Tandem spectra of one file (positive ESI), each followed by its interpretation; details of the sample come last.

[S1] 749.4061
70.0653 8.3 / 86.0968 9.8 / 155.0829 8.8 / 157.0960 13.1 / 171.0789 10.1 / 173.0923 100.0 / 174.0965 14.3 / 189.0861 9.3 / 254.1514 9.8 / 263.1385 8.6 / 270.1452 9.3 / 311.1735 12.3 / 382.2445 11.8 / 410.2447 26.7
By mass alone: 173.0923 C7H13N2O3+, 86.0968 C5H12N+, 70.0653 C4H8N+. Retention 230 s.

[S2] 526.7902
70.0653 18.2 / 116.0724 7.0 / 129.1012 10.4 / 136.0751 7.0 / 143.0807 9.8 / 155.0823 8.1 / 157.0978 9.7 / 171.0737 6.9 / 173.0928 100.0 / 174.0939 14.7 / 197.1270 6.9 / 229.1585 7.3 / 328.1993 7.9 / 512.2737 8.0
By mass alone: 173.0928 C7H13N2O3+, 157.0978 C7H13N2O2+, 70.0653 C4H8N+. Retention 200 s.

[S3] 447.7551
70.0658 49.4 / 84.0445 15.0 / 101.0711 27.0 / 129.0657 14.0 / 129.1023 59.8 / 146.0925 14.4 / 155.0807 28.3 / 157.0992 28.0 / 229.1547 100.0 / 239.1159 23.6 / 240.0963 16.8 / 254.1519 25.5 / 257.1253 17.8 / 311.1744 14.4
By mass alone: 146.0925 C5H12N3O2+, 129.1023 C6H13N2O+, 129.0657 C5H9N2O2+, 101.0711 C4H9N2O+, 84.0445 C4H6NO+. Retention 195 s.

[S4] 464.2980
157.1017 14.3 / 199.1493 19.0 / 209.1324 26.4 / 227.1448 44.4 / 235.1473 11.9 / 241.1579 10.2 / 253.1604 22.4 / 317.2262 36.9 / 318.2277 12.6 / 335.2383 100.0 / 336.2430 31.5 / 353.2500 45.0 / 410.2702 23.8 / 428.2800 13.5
By mass alone: 157.1017 C12H13+. Retention 265 s.

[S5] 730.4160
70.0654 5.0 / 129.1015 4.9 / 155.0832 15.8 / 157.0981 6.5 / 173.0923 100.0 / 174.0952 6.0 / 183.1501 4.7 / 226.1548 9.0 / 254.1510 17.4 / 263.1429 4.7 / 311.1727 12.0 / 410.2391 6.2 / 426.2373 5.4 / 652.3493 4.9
By mass alone: 173.0923 C7H13N2O3+, 70.0654 C4H8N+. Retention 234 s.

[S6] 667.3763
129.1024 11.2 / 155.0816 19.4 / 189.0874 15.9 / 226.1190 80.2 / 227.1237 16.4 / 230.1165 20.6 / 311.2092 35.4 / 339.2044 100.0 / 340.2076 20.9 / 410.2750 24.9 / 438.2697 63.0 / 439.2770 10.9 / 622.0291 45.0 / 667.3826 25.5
By mass alone: 155.0816 C7H11N2O2+, 129.1024 C6H13N2O+. Retention 174 s.

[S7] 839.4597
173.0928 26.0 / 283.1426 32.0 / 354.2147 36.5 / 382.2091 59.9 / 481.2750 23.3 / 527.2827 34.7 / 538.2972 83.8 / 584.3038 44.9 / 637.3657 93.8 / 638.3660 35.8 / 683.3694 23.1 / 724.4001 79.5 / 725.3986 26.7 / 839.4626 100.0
By mass alone: 173.0928 C7H13N2O3+. Retention 181 s.

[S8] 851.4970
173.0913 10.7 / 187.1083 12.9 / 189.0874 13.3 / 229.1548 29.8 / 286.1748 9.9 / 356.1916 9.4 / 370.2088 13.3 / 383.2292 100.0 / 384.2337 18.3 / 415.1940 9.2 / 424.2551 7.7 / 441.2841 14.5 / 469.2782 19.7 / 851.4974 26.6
Not annotated. Retention 208 s.

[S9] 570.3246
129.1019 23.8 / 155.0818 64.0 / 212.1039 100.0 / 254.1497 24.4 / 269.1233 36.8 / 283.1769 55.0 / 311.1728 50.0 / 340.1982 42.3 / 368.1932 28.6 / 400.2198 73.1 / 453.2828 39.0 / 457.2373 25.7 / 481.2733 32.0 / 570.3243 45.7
Peaks explained: 400.2198 C17H30N5O6+, 212.1039 C9H14N3O3+. Tentative composition C25H44N7O8+. Confidence 0.54. Retention 164 s.

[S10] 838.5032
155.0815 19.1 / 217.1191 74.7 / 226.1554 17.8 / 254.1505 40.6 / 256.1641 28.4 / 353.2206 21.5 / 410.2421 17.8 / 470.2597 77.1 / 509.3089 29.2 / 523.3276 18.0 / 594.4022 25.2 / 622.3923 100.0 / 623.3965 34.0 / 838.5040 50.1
By mass alone: 155.0815 C7H11N2O2+. Retention 214 s.

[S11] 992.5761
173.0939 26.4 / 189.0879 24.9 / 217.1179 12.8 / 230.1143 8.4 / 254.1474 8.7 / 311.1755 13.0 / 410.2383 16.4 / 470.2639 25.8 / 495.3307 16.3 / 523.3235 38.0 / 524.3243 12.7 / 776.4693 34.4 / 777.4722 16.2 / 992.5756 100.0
Not annotated. Retention 218 s.

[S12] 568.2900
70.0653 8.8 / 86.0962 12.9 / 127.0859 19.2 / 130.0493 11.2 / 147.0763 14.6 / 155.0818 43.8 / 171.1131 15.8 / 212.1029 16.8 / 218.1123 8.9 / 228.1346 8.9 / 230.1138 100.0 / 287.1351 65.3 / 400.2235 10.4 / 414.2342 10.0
By mass alone: 171.1131 C8H15N2O2+, 155.0818 C7H11N2O2+, 147.0763 C5H11N2O3+, 86.0962 C5H12N+, 70.0653 C4H8N+. Retention 172 s.

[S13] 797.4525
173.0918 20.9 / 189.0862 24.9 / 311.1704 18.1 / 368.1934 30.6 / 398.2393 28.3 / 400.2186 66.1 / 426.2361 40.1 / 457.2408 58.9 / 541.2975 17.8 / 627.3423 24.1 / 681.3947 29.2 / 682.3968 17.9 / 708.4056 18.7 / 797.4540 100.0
By mass alone: 173.0918 C7H13N2O3+. Retention 199 s.

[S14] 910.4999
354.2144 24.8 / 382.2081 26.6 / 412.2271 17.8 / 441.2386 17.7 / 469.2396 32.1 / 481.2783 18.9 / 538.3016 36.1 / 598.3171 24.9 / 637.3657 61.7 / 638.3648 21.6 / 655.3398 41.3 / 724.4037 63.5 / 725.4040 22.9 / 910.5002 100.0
Unknown. Retention 180 s.

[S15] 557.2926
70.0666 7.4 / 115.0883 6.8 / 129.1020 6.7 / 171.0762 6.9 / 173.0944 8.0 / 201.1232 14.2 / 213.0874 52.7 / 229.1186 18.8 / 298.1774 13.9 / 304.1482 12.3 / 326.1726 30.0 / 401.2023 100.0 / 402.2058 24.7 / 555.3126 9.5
Assigned ions: 401.2023 C17H29N4O7+, 213.0874 C9H13N2O4+. Likely formula C24H40N6O9 ([M+H]+, ion C24H41N6O9+). Confidence 0.90. Retention 165 s.

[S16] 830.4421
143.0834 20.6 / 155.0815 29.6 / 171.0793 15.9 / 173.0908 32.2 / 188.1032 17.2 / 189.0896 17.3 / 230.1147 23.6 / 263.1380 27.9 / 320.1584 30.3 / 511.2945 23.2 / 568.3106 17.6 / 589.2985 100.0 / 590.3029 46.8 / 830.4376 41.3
By mass alone: 155.0815 C7H11N2O2+. Retention 220 s.

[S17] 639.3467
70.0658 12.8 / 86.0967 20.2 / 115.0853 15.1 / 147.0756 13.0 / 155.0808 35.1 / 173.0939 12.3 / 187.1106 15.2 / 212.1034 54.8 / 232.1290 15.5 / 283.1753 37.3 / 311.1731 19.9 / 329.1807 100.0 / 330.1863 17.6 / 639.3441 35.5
By mass alone: 86.0967 C5H12N+, 70.0658 C4H8N+. Retention 168 s.

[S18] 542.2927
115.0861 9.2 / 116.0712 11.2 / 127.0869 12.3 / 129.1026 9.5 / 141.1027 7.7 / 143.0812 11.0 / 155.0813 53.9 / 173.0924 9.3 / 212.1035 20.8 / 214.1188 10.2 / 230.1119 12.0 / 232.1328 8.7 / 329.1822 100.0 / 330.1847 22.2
By mass alone: 173.0924 C7H13N2O3+, 155.0813 C7H11N2O2+, 143.0812 C6H11N2O2+, 141.1027 C7H13N2O+, 129.1026 C6H13N2O+, 127.0869 C6H11N2O+, 116.0712 C5H10NO2+, 115.0861 C5H11N2O+. Retention 158 s.

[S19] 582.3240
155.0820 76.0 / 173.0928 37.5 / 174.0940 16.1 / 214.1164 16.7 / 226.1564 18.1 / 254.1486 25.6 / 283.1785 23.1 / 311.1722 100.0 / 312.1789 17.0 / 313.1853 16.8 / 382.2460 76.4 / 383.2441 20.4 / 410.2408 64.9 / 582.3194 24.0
By mass alone: 173.0928 C7H13N2O3+, 155.0820 C7H11N2O2+. Retention 162 s.

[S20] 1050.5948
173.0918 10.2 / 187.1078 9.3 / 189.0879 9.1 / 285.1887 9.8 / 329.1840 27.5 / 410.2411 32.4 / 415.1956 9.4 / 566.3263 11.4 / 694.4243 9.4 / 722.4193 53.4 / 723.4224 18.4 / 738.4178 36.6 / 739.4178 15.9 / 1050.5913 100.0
By mass alone: 173.0918 C7H13N2O3+. Retention 213 s.

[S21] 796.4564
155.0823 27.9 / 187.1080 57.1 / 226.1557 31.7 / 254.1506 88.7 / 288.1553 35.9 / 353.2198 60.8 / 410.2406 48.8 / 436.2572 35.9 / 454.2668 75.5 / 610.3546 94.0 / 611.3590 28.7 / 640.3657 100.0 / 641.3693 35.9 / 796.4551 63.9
Assigned ions: 640.3657 C29H50N7O9+, 288.1553 C12H22N3O5+, 254.1506 C12H20N3O3+, 187.1080 C8H15N2O3+. Tentative composition C36H62N9O11+. Confidence 0.65. Retention 185 s.

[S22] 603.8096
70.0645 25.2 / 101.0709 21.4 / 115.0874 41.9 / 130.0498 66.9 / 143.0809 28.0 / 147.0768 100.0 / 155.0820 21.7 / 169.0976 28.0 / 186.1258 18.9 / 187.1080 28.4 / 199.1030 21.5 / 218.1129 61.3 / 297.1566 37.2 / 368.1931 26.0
By mass alone: 169.0976 C8H13N2O2+, 155.0820 C7H11N2O2+, 147.0768 C5H11N2O3+, 130.0498 C5H8NO3+, 101.0709 C4H9N2O+. Retention 174 s.

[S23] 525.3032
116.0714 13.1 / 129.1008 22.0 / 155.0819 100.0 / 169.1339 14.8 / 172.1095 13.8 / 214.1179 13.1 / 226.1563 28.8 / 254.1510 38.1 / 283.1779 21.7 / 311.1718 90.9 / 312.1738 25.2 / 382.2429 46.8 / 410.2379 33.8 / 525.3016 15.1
Tentative composition C24H41N6O7+. This ion alone may not settle the call. Confidence 0.63. Retention 173 s.

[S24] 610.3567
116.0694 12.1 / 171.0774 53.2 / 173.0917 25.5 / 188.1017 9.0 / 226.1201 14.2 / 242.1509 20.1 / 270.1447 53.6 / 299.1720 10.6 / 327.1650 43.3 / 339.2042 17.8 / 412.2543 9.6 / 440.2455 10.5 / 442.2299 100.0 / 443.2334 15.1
By mass alone: 173.0917 C7H13N2O3+. Retention 176 s.

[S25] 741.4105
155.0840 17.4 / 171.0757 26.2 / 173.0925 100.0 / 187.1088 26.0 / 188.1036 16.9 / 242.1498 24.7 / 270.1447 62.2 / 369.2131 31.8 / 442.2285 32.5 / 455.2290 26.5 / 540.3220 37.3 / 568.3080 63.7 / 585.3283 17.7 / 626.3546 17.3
By mass alone: 173.0925 C7H13N2O3+. Retention 183 s.

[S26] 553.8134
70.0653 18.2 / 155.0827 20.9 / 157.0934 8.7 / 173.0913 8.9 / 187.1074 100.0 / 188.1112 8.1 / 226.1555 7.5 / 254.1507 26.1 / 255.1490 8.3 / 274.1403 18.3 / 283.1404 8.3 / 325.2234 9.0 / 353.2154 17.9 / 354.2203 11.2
By mass alone: 70.0653 C4H8N+. Retention 194 s.

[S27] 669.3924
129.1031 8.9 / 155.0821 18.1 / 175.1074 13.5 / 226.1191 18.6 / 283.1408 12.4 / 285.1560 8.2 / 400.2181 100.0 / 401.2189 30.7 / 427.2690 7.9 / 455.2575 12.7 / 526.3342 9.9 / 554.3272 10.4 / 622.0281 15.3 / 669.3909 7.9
By mass alone: 155.0821 C7H11N2O2+. Retention 197 s.

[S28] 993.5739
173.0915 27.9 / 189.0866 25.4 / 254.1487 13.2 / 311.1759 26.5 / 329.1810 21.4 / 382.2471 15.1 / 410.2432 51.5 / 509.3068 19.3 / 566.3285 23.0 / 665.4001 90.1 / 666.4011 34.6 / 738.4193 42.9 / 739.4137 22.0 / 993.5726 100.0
Not annotated. Retention 212 s.

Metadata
Species: Acinonyx jubatus
MS platform: maXis
Study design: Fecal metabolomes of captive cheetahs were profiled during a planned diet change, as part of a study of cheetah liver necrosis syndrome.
Material: feces
Method: C18 UHPLC, maXis Q-TOF, positive mode
Treatment: diet transition phase 2
Extract: 50% methanol
Dataset: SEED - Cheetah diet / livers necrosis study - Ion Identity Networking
